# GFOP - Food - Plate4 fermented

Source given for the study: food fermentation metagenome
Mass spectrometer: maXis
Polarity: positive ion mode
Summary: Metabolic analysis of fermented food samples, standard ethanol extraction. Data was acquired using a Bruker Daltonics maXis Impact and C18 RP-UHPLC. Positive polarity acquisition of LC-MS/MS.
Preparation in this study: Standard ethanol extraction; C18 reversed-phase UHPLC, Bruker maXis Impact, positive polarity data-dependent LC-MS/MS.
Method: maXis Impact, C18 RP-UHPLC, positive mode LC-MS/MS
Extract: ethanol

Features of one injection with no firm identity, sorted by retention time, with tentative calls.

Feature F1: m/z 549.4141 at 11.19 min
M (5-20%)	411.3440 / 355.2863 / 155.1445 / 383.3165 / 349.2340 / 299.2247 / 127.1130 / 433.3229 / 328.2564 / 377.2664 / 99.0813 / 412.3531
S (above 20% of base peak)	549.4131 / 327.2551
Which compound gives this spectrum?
Ion formula C31H58NaO6+; adduct and structure open. This scan alone may not settle the call.

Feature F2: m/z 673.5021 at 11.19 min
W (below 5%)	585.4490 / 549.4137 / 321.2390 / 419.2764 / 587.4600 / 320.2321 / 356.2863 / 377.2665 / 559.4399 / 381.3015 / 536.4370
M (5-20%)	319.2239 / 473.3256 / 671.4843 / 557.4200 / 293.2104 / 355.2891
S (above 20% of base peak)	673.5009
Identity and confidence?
Likely formula C39H70O7 ([M+Na]+, ion C39H70NaO7+).

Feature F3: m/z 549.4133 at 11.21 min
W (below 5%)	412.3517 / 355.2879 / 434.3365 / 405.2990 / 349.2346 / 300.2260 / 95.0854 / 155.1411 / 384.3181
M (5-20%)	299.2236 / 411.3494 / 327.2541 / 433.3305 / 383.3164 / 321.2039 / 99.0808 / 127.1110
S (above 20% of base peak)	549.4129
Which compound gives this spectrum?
Ion formula C31H58NaO6+; adduct and structure open.

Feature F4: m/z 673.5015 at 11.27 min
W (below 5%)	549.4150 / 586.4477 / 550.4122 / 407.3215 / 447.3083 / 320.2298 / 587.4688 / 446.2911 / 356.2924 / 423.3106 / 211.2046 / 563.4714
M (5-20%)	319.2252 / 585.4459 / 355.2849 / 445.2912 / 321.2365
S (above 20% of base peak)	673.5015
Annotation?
Ion formula probably C39H70NaO7+.
Peaks:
- 211.2046: C14H27O+
- 355.2849: C21H39O4+
- 423.3106: C25H43O5+
- 445.2912: C25H42NaO5+
- 549.4150: C33H57O6+
- 585.4459: C35H62NaO5+ loss of C4H8O2
- 587.4688: C37H63O5+ loss of C2H7NaO2
- 673.5015: C39H70NaO7+ precursor

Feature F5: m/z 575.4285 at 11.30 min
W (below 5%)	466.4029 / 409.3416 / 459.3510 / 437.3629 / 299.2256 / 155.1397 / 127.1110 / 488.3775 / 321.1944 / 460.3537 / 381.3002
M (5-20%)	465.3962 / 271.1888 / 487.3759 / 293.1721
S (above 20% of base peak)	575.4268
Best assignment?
Ion formula C33H60NaO6+; adduct and structure open.
Peaks:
- 127.1110: C8H15O+
- 293.1721: C15H26NaO4+
- 381.3002: C23H41O4+
- 409.3416: C27H46NaO+
- 437.3629: C27H49O4+
- 575.4268: C33H60NaO6+ precursor

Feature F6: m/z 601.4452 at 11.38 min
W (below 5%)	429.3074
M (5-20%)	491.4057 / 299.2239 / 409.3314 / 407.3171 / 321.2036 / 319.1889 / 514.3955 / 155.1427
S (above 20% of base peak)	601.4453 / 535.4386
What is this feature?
Ion formula C35H62NaO6+; adduct and structure open. This scan alone may not settle the call.

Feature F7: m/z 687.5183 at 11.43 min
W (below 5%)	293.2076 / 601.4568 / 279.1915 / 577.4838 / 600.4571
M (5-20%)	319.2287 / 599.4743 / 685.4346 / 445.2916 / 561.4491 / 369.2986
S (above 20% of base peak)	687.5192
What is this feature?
Ion formula probably C40H72NaO7+. This scan alone may not settle the call.

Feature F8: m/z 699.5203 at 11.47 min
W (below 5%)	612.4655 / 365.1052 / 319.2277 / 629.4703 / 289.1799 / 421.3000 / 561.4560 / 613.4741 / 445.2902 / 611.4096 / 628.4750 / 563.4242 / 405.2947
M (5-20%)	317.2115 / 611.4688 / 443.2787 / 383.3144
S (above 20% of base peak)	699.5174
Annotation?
Ion formula probably C41H72NaO7+.
Peaks:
- 289.1799: C18H25O3+
- 317.2115: C20H29O3+
- 319.2277: C20H31O3+
- 405.2947: C23H42NaO4+
- 445.2902: C25H42NaO5+
- 611.4688: C39H63O5+ loss of C2H9NaO2
- 699.5174: C41H72NaO7+ precursor
